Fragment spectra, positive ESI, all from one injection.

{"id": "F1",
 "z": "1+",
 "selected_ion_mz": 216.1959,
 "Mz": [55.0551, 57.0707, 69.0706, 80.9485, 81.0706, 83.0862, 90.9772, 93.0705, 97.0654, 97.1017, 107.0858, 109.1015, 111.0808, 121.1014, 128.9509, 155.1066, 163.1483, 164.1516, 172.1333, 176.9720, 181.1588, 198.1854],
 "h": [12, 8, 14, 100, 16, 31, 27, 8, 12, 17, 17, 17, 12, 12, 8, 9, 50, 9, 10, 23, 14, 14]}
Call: The ion is C12H26NO2+. Eluted at 3.6 min.
Assigned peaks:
  198.1854: C12H24NO+
  181.1588: C12H21O+
  172.1333: C9H18NO2+
  163.1483: C12H19+
  121.1014: C9H13+
  111.0808: C7H11O+
  109.1015: C8H13+
  107.0858: C8H11+
  97.1017: C7H13+
  97.0654: C6H9O+
  93.0705: C7H9+
  83.0862: C6H11+
  81.0706: C6H9+
  69.0706: C5H9+
  57.0707: C4H9+
  55.0551: C4H7+

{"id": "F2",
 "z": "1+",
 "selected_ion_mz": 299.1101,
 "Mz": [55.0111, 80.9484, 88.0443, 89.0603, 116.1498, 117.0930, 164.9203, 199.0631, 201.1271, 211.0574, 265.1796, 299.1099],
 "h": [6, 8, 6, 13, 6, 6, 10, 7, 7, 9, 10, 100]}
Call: Tentative composition C12H20NaO7+. A better scan would help confirm this. Eluted at 3.6 min.

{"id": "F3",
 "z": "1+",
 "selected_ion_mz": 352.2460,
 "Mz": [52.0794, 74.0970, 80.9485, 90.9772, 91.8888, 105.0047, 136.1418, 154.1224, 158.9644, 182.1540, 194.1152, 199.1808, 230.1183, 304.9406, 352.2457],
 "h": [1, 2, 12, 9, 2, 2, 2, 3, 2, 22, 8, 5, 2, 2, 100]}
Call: Tentative composition C18H35NNaO4+. Another ion of the same compound would help confirm this. Eluted at 3.7 min.
Assigned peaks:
  352.2457: C18H35NNaO4+ (precursor)
  194.1152: C9H17NNaO2+
  182.1540: C11H20NO+
  154.1224: C9H16NO+
  74.0970: C4H12N+

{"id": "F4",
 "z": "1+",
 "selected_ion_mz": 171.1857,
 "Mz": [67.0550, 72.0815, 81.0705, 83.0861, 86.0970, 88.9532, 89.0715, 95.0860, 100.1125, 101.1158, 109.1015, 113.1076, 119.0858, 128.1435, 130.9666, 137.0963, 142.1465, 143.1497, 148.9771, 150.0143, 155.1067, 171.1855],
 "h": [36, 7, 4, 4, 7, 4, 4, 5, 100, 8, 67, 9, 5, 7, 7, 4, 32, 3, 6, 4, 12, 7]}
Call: C10H23N2+; most likely C10H22N2 as [M+H]+. No structure assigned. Eluted at 3.7 min.
Assigned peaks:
  171.1855: C10H23N2+ (precursor)
  128.1435: C8H18N+
  113.1076: C6H13N2+
  100.1125: C6H14N+
  86.0970: C5H12N+
  83.0861: C6H11+
  72.0815: C4H10N+
  67.0550: C5H7+

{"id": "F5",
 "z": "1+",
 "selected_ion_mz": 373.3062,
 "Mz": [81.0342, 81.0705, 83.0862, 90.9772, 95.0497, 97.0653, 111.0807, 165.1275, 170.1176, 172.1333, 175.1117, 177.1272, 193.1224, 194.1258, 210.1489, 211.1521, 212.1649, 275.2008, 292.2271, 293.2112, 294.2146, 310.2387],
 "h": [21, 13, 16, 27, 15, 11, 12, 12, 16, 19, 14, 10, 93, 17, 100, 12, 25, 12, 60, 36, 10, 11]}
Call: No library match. Candidate ion formulas, none certain: C20H41N2O4+ 0.37. Fragments with one fitting formula: 111.0807 C7H11O+, 97.0653 C6H9O+, 95.0497 C6H7O+, 83.0862 C6H11+, 81.0705 C6H9+, 81.0342 C5H5O+. Eluted at 3.7 min.

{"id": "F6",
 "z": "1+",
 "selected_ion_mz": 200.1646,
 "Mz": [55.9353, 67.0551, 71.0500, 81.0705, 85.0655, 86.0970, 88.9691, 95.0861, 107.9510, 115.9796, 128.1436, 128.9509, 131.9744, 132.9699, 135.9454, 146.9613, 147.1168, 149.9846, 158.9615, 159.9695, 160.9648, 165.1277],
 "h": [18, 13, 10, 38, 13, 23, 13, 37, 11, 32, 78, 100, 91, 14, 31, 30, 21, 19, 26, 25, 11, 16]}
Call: Tentative composition C11H22NO2+. Much of the strong signal is not assigned to this ion. Eluted at 3.7 min.

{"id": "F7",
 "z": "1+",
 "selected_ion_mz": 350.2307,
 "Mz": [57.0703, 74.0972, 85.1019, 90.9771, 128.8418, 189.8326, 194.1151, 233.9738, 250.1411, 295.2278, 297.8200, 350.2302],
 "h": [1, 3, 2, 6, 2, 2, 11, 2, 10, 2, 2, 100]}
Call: The ion is C18H33NNaO4+. A better scan would help confirm this. Eluted at 3.7 min.
Assigned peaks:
  350.2302: C18H33NNaO4+ (precursor)
  295.2278: C18H31O3+
  250.1411: C12H21NNaO3+
  194.1151: C9H17NNaO2+
  85.1019: C6H13+
  74.0972: C4H12N+
  57.0703: C4H9+

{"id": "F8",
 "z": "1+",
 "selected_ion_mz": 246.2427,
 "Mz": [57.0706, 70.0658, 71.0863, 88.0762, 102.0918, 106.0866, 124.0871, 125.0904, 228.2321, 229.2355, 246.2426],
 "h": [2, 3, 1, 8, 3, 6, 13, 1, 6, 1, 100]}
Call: The ion is C14H32NO2+. Class: Fatty Acyls. Eluted at 3.7 min.
Assigned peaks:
  246.2426: C14H32NO2+ (precursor)
  228.2321: C14H30NO+
  71.0863: C5H11+
  57.0706: C4H9+

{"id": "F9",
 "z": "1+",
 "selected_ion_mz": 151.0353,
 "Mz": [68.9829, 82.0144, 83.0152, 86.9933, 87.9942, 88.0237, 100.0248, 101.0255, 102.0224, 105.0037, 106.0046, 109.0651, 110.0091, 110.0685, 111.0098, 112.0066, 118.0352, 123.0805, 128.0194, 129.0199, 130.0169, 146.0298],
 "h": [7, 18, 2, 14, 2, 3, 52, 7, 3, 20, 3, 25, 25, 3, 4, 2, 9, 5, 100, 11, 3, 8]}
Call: Likely magnesium adduct ion: MgC5H7N2O2+. Eluted at 3.7 min.

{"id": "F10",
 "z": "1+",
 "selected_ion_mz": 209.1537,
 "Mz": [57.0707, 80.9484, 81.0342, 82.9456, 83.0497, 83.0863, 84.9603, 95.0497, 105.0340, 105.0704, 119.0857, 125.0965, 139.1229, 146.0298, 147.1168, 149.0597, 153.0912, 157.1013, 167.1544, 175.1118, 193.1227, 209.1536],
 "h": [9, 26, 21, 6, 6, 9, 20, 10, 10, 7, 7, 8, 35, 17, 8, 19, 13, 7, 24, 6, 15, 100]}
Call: The ion is C13H21O2+. A better scan would help confirm this. Eluted at 3.7 min.
Assigned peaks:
  209.1536: C13H21O2+ (precursor)
  193.1227: C12H17O2+
  175.1118: C12H15O+
  157.1013: C12H13+
  153.0912: C9H13O2+
  147.1168: C11H15+
  125.0965: C8H13O+
  119.0857: C9H11+
  105.0704: C8H9+
  105.0340: C7H5O+
  95.0497: C6H7O+
  83.0863: C6H11+
  83.0497: C5H7O+
  81.0342: C5H5O+
  57.0707: C4H9+
Possible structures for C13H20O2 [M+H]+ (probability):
  CC(=O)C=CC12OC1(C)CCCC2(C)C (42%)
  Nectriatone C, CC(=O)C=CC1(C)C(C)CCC(=O)C1C (3%)
  something else (55%)

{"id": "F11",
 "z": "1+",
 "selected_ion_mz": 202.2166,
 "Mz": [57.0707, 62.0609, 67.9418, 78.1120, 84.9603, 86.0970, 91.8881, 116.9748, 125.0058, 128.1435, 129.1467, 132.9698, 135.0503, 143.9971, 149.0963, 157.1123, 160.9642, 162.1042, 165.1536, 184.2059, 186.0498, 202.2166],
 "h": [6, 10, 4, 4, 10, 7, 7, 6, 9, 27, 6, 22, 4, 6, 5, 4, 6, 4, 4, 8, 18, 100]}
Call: C12H28NO+; most likely C12H27NO as [M+H]+. No structure assigned. Eluted at 3.7 min.

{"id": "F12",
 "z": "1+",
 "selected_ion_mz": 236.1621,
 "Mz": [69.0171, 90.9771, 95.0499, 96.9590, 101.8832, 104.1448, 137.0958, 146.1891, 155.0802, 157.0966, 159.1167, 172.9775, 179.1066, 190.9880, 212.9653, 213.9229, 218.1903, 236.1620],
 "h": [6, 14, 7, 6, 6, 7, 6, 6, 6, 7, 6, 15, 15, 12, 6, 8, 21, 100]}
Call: The ion is C12H23NNaO2+. Another ion of the same compound would help confirm this. Eluted at 3.7 min.

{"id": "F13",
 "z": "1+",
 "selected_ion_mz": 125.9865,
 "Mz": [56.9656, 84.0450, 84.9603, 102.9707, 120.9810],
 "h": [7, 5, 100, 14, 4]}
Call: Likely calcium adduct ion: CaC3H4NO2+. Eluted at 3.8 min.

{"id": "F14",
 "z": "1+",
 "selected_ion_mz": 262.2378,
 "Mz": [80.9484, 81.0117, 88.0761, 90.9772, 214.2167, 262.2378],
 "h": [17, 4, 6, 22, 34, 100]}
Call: Tentative composition C14H32NO3+. Eluted at 3.8 min.

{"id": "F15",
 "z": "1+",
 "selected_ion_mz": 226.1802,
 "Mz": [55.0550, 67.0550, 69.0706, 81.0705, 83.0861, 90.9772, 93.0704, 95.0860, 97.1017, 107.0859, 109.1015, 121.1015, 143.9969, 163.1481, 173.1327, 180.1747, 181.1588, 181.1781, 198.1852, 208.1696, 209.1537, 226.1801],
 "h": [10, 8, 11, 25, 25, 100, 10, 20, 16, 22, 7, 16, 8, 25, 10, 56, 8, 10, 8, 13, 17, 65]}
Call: Tentative composition C13H24NO2+. Eluted at 3.8 min.
Assigned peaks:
  226.1801: C13H24NO2+ (precursor)
  209.1537: C13H21O2+
  208.1696: C13H22NO+
  198.1852: C12H24NO+
  181.1588: C12H21O+
  180.1747: C12H22N+
  173.1327: C13H17+
  163.1481: C12H19+
  121.1015: C9H13+
  109.1015: C8H13+
  107.0859: C8H11+
  97.1017: C7H13+
  95.0860: C7H11+
  93.0704: C7H9+
  83.0861: C6H11+
  81.0705: C6H9+
  69.0706: C5H9+
  67.0550: C5H7+
  55.0550: C4H7+

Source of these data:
Instrument: Q Exactive
Study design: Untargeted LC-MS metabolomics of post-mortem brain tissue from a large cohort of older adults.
Run type: blank
Title: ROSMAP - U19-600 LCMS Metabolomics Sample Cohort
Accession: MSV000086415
